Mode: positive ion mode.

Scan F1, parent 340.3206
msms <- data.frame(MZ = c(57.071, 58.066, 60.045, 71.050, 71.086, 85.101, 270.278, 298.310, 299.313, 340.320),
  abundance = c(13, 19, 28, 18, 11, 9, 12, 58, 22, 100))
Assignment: Ion formula C21H42NO2+; adduct and structure open. Confidence 0.99. tR 7.3 min.

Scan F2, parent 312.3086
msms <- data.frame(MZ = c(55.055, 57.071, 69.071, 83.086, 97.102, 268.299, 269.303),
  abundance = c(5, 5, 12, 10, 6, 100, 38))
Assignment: Tentative composition C19H39N2O+. The selected precursor is its M+1 isotope peak. tR 7.4 min.

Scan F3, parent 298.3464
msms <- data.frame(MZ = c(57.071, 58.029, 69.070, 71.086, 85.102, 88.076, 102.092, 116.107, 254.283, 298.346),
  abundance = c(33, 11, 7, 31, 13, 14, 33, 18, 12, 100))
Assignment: Ion formula C20H44N+; adduct and structure open. tR 6.9 min.

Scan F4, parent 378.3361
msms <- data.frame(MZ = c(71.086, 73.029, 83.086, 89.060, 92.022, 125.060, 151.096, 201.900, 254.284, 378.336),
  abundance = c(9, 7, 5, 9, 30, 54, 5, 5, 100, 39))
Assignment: Tentative composition C24H44NO2+. Confidence 0.73. tR 7.5 min.
Structure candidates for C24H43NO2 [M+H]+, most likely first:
  CCCCCCCCCCCCCCCCNCCc1ccc(O)c(O)c1 0.28
  not listed 0.72

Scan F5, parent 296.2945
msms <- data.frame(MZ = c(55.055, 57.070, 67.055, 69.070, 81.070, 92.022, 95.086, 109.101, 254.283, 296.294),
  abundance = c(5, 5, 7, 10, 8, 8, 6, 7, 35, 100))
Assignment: Ion formula C19H38NO+; adduct and structure open. Confidence 0.96. tR 6.8 min.

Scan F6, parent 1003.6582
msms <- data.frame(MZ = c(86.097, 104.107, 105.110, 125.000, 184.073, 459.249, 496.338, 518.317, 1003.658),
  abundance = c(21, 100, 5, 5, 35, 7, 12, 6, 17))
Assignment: Low-mass fragments fit 104.107 C5H14NO+, 86.097 C5H12N+. tR 4.0 min.

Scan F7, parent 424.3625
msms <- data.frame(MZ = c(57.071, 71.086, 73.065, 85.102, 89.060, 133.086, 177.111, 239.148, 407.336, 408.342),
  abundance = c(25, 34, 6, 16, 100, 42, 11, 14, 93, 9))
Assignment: Tentatively Laureth-5, CCCCCCCCCCCCOCCOCCOCCOCCOCCO or a related isomer (C22H46O6, [M+NH4]+). Likely class: Organooxygen compounds. Confidence 0.58. tR 4.2 min.
Structure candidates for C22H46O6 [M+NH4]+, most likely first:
  Laureth-5, CCCCCCCCCCCCOCCOCCOCCOCCOCCO 0.58
  not listed 0.42

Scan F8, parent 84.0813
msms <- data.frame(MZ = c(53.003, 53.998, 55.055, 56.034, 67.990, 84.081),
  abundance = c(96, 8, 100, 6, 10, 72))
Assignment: Tentative composition C5H10N+. Confidence 0.85. tR 8.6 min.

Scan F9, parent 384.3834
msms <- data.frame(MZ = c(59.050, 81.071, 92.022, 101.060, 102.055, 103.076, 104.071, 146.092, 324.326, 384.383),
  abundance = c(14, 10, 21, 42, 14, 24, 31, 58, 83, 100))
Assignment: Tentative composition C24H50NO2+. tR 5.2 min.

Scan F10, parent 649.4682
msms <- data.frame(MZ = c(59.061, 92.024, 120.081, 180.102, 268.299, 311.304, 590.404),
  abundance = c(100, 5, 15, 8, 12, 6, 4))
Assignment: Low-mass fragments fit 120.081 C8H10N+, 92.024 C4H2N3+. tR 7.4 min.

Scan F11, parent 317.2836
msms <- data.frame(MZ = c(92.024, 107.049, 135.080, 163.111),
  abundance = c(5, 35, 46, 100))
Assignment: Tentative composition C22H37O+. Confidence 0.75. tR 5.9 min.

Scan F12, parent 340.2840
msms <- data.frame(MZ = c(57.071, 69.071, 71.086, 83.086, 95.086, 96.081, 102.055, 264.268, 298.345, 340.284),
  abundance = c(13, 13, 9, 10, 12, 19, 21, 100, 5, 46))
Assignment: Ion formula C20H38NO3+; adduct and structure open. tR 5.8 min.

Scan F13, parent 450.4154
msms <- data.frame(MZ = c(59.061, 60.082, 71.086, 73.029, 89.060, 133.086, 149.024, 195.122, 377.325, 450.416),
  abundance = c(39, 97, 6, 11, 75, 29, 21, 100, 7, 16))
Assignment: Low-mass fragments fit 89.060 C4H9O2+, 73.029 C3H5O2+, 71.086 C5H11+. tR 6.7 min.

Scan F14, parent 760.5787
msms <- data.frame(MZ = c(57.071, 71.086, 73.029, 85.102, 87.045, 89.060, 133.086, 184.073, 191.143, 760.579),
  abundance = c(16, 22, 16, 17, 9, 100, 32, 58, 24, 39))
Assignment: Low-mass fragments fit 133.086 C6H13O3+, 89.060 C4H9O2+, 87.045 C4H7O2+, 85.102 C6H13+, 73.029 C3H5O2+, 71.086 C5H11+. tR 4.7 min.

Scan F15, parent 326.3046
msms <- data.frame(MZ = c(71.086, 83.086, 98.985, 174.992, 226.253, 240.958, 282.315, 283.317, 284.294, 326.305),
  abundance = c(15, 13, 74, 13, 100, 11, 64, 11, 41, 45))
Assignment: Precursor loses C2H2O to 284.294, CO2 to 282.315. Ion C20H40NO2+, likely [M+H]+ of C20H39NO2; structure open. tR 8.4 min.

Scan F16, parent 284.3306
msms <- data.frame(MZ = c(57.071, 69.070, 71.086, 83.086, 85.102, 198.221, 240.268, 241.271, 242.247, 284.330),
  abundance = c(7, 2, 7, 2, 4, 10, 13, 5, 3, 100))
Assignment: Ion formula C19H42N+; adduct and structure open. Confidence 1.00. tR 5.2 min.

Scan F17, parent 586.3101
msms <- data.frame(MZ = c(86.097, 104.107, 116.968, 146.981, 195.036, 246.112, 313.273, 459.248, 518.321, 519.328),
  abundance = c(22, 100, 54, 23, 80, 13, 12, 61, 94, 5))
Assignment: Low-mass fragments fit 104.107 C5H14NO+, 86.097 C5H12N+. tR 4.0 min.

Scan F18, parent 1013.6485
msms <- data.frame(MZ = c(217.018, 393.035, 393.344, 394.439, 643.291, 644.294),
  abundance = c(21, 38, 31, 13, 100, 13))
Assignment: Tentative composition C48H100N2NaO14P2+. This ion alone may not settle the call. tR 7.0 min.

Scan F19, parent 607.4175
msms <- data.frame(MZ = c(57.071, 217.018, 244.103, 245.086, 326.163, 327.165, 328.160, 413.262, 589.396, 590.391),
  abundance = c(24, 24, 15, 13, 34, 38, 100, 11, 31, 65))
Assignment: No confident match or formula. tR 6.2 min.

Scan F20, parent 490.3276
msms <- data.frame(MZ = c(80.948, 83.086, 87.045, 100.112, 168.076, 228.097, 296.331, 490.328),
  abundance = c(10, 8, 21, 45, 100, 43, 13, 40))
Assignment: Low-mass fragments fit 100.112 C6H14N+, 87.045 C4H7O2+, 83.086 C6H11+. tR 4.3 min.

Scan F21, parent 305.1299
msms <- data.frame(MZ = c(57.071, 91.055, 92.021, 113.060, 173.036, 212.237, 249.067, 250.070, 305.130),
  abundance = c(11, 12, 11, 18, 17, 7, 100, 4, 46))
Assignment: Low-mass fragments fit 113.060 C6H9O2+, 91.055 C7H7+. tR 7.5 min.

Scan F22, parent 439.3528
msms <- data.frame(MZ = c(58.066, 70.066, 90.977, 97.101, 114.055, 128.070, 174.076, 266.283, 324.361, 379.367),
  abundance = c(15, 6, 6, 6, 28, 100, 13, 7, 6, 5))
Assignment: Tentative composition C25H47N2O4+. Confidence 0.53. tR 8.3 min.

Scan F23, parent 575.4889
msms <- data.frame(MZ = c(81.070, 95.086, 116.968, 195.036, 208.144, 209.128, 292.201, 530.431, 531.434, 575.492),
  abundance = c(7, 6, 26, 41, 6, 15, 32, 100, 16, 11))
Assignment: Low-mass fragments fit 95.086 C7H11+, 81.070 C6H9+. tR 6.7 min.

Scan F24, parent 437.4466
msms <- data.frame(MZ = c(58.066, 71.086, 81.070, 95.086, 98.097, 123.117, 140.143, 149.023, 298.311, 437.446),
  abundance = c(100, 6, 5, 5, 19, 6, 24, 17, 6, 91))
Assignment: Low-mass fragments fit 149.023 C8H5O3+, 140.143 C9H18N+, 123.117 C9H15+, 98.097 C6H12N+, 71.086 C5H11+. tR 5.8 min.

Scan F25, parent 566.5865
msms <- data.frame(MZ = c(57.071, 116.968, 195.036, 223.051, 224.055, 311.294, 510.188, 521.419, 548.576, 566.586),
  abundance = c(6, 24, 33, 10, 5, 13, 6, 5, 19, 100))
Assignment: Unassigned. tR 6.9 min.

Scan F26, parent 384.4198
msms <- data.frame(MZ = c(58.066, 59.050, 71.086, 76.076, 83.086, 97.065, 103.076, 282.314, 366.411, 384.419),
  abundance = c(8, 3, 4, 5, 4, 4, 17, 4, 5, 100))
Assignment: Precursor loses H2O to 366.411. Low-mass fragments fit 103.076 C5H11O2+, 97.065 C6H9O+, 83.086 C6H11+, 76.076 C3H10NO+, 71.086 C5H11+. tR 8.2 min.

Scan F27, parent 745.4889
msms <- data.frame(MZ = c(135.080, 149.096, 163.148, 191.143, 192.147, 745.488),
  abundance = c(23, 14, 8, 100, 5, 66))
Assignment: Low-mass fragments fit 149.096 C10H13O+, 135.080 C9H11O+. tR 5.7 min.

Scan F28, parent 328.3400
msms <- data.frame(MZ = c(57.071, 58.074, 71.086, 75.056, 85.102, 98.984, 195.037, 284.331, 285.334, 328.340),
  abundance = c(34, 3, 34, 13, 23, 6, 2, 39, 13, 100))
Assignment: Ion C20H43N2O+, likely [M+H]+ of C20H42N2O; structure open. The selected precursor is its M+1 isotope peak. Confidence 0.90. tR 8.1 min.

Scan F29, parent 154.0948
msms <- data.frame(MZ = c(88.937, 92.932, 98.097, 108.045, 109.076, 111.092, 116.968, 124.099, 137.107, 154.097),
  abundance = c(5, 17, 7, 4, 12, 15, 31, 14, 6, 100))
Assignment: Unassigned. tR 5.8 min.

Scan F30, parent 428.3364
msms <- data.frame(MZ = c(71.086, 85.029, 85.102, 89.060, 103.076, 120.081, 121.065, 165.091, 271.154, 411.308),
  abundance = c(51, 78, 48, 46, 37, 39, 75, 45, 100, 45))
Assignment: Ion formula C24H46NO5+; adduct and structure open. Confidence 1.00. tR 4.2 min.

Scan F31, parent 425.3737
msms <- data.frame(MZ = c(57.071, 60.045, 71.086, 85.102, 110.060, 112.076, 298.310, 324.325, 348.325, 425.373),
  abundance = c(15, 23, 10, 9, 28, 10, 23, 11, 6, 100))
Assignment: Low-mass fragments fit 112.076 C6H10NO+, 110.060 C6H8NO+, 85.102 C6H13+, 71.086 C5H11+. tR 8.9 min.

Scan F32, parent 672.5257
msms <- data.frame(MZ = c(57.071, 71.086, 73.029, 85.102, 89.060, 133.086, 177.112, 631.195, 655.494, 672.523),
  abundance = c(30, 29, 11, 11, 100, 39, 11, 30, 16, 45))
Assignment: Tentatively CCCCCCCCCCCCCCOCCOCCOCCOCCOCCOCCOCCOCCOCCOCCO or a related isomer (C34H70O11, [M+NH4]+). Confidence 0.52. tR 4.8 min.
Structure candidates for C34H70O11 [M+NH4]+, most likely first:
  CCCCCCCCCCCCCCOCCOCCOCCOCCOCCOCCOCCOCCOCCOCCO 0.46
  not listed 0.54

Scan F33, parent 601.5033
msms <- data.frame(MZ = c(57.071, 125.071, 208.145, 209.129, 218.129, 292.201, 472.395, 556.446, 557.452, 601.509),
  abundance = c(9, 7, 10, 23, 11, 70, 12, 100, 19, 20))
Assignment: Precursor loses C2H7N to 556.446. Low-mass fragments fit 125.071 C6H9N2O+. tR 7.0 min.

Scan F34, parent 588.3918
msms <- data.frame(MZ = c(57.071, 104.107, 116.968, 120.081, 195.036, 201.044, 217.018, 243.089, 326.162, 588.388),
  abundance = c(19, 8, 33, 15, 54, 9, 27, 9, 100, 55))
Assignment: Low-mass fragments fit 120.081 C8H10N+, 104.107 C5H14NO+. tR 6.3 min.

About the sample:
Organism or sample type: Homo sapiens
Acquired on: Q-Exactive MS
Study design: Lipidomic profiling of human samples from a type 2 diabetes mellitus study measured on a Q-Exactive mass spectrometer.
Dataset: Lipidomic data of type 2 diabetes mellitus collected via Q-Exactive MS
Tags: metabolomics
Repository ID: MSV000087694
